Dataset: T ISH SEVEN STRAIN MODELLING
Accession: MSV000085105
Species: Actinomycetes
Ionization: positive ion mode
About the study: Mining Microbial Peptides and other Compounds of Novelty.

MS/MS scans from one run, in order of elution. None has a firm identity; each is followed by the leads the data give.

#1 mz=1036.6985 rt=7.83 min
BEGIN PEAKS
199.1819 = 747
201.1247 = 608
227.1766 = 1000 (C12H23N2O2+)
229.1195 = 350
328.1893 = 568
342.2034 = 408
352.2495 = 728
370.2610 = 522 (C21H32N5O+)
441.2744 = 438
483.3460 = 330
END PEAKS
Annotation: C53H94N7O13+; most likely C53H93N7O13 as [M+H]+. No structure assigned. This scan alone may not settle the call.
Possible structures for C53H93N7O13 [M+H]+ (probability): Surfactin C, CC(C)CCCCCCCCCC1CC(O)=NC(CCC(=O)O)C(O)=NC(CC(C)C)C(O)=NC(CC(C)C)C(O)=NC(C(C)C)C(O)=NC(CC(=O)O)C(O)=NC(CC(C)C)C(O)=NC(CC(C)C)C(=O)O1 9%; CCCCCCCCCCCCC1CC(=O)NC(CCC(=O)O)C(=O)NC(CC(C)C)C(=O)NC(CC(C)C)C(=O)NC(C(C)C)C(=O)NC(CC(=O)O)C(=O)NC(CC(C)C)C(=O)NC(CC(C)C)C(=O)O1 9%; CCC(C)CCCCCCCCC1CC(O)=NC(CCC(=O)O)C(O)=NC(CC(C)C)C(O)=NC(CC(C)C)C(O)=NC(C(C)C)C(O)=NC(CC(=O)O)C(O)=NC(CC(C)C)C(O)=NC(CC(C)C)C(=O)O1 5%; CC(C)CCCCCCCCCCC1OC(=O)C(CC(C)C)NC(=O)C(CC(C)C)NC(=O)C(CC(=O)O)NC(=O)C(C(C)C)NC(=O)C(CC(C)C)NC(=O)C(CC(C)C)NC(=O)C(CCC(=O)O)NC1=O 3%; something else 74%

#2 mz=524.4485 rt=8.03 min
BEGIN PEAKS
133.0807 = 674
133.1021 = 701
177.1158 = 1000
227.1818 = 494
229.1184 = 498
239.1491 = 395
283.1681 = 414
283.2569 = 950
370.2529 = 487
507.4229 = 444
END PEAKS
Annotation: Ion formula probably C28H62NO7+. This scan alone may not settle the call. Much of the strong signal is not assigned to this ion.

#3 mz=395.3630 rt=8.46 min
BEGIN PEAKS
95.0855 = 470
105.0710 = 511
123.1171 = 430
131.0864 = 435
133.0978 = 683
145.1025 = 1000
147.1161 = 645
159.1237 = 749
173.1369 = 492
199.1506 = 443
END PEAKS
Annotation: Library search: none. Formula: undetermined. By mass alone: 147.1161 C11H15+, 131.0864 C10H11+, 123.1171 C9H15+, 95.0855 C7H11+.

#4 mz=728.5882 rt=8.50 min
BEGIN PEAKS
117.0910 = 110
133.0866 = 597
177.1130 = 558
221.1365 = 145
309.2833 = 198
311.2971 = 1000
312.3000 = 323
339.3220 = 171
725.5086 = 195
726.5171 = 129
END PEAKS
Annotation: C38H82NO11+; most likely C38H78O11 as [M+NH4]+. No structure assigned.

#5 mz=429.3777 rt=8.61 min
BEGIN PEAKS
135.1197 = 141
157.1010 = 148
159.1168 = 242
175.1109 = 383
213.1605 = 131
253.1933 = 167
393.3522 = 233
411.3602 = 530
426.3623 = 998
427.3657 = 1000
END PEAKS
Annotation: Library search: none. Formula: undetermined. By mass alone: 159.1168 C12H15+, 157.1010 C12H13+.

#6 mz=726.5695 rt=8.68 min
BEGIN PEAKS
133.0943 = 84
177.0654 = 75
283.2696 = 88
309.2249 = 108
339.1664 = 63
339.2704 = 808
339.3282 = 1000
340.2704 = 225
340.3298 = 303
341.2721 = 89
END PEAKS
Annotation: Ion formula probably C38H80NO11+. This scan alone may not settle the call.

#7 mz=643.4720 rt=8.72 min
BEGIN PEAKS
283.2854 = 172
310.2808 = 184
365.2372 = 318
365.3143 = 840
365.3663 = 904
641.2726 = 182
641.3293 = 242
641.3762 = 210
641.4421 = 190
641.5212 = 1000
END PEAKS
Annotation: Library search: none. Formula: undetermined.

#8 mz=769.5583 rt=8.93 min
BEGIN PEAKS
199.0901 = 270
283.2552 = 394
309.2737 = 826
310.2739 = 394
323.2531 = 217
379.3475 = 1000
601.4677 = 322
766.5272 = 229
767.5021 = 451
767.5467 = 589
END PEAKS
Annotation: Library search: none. Formula: undetermined.

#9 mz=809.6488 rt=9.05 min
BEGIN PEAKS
133.0803 = 28
171.1376 = 76 (C10H19O2+)
283.2515 = 55
284.2666 = 46
309.2771 = 237
310.2834 = 54
311.2929 = 62 (C20H39O2+)
807.5261 = 34
807.5791 = 51
809.6412 = 1000 (precursor)
END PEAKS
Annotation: [M+Na]+ of C46H90O9; a weak lead is CCCCCCCCCCCCCCCCCC(=O)OCCOCCOCCOCCOCCOCCOC(=O)CCCCCCCCCCCCCCC or something close to it. Another ion of the same compound would help confirm this.

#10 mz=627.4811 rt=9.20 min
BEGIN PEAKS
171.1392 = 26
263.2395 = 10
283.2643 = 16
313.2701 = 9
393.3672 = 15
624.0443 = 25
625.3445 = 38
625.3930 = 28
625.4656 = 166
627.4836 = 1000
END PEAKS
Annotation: Ion formula probably C36H67O8+.

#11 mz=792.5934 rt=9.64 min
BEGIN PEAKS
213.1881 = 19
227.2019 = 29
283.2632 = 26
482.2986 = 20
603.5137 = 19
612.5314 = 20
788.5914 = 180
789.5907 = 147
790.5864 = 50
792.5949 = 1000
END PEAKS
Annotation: Ion formula C44H83NNaO9+; adduct and structure open. Another ion of the same compound would help confirm this.

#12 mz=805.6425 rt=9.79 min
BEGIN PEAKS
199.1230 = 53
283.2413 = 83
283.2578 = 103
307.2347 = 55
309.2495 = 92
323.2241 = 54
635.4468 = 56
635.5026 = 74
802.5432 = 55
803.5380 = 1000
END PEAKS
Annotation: Ion formula probably C44H90N2O8P+.

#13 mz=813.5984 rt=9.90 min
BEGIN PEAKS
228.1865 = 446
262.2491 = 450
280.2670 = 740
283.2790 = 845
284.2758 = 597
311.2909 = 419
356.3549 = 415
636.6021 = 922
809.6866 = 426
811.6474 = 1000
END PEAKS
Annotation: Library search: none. Formula: undetermined.

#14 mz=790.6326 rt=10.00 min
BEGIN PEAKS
227.1935 = 1000
227.2270 = 365
228.1917 = 127
253.1919 = 71 (C12H30O3P+)
283.2407 = 73 (C21H31+)
283.2836 = 89
309.2617 = 678
309.3138 = 145 (C21H41O+)
310.2758 = 128 (C19H36NO2+)
587.4724 = 67
END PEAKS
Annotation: Ion formula probably C44H89NO8P+.

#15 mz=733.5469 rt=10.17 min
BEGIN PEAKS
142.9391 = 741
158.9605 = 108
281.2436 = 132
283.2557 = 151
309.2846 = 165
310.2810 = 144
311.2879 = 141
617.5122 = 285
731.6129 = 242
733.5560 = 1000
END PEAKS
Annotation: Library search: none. Formula: undetermined.

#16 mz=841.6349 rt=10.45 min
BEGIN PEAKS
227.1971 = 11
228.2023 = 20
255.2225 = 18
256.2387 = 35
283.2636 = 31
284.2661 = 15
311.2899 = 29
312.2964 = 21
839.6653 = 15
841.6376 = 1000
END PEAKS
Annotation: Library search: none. Formula: undetermined.

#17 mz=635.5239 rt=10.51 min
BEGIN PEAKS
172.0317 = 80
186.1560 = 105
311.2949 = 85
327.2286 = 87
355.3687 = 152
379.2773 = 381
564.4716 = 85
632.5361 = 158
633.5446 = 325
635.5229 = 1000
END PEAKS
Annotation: Ion formula probably C39H71O6+. Much of the strong signal is not assigned to this ion.

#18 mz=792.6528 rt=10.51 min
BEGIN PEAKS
211.1915 = 34
227.2005 = 344 (C14H27O2+)
228.2001 = 71
255.2313 = 988 (C16H31O2+)
256.2366 = 226
257.2415 = 26
283.2637 = 1000 (C18H35O2+)
284.2672 = 270
311.2907 = 156
312.2994 = 34
END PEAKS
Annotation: Ion formula probably C44H90NO10+.
Possible structures for C44H86O10 [M+NH4]+ (probability): CCCCCCCCCCCCCCCCCC(=O)OCCOCCOCCOCCOCCOCCOCCOC(=O)CCCCCCCCCCC 44%; something else 56%

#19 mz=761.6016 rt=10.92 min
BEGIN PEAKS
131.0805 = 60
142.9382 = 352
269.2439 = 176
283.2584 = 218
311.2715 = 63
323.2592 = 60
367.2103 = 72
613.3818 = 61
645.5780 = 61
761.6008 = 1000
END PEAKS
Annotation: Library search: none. Formula: undetermined. By mass alone: 131.0805 C5H11N2O2+.

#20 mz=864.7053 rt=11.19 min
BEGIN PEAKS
133.0727 = 57
227.1887 = 59
255.2093 = 61 (C19H27+)
255.2381 = 58
256.1971 = 54
283.2434 = 1000 (C21H31+)
284.2473 = 275
284.2852 = 166
311.2800 = 61
311.3154 = 54
END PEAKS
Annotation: Ion formula probably C55H94NO6+.

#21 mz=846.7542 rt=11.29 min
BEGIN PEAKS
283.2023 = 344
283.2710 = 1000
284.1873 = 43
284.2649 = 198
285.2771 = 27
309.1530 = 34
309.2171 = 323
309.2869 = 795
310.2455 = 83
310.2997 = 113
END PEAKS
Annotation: Ion formula probably C53H100NO6+. Much of the strong signal is not assigned to this ion.

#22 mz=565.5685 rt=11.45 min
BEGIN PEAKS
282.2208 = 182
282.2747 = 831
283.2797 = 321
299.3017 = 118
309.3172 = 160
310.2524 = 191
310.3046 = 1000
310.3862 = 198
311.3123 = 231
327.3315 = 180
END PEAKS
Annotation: Ion formula probably C36H73N2O2+. Much of the strong signal is not assigned to this ion.

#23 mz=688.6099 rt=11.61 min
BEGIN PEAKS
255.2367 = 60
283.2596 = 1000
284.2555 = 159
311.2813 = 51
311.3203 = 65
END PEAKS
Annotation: Ion formula C40H82NO7+; adduct and structure open. This scan alone may not settle the call. Much of the strong signal is not assigned to this ion.

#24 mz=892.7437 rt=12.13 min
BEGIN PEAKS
283.2621 = 1000 (C18H35O2+)
284.2672 = 179
311.2937 = 979 (C20H39O2+)
312.2971 = 162
313.3044 = 22
355.3196 = 25
892.7374 = 55 (precursor)
END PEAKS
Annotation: [M+NH4]+ of C50H98O11; probably CCCCCCCCCCCCCCCCCC(=O)OCCOCCOCCOCCOCCOCCOCCOCCOC(=O)CCCCCCCCCCCCCCC or a near isomer. Likely class: Glycerolipids.
Possible structures for C50H98O11 [M+NH4]+ (probability): CCCCCCCCCCCCCCCCCC(=O)OCCOCCOCCOCCOCCOCCOCCOCCOC(=O)CCCCCCCCCCCCCCC 75%; something else 25%
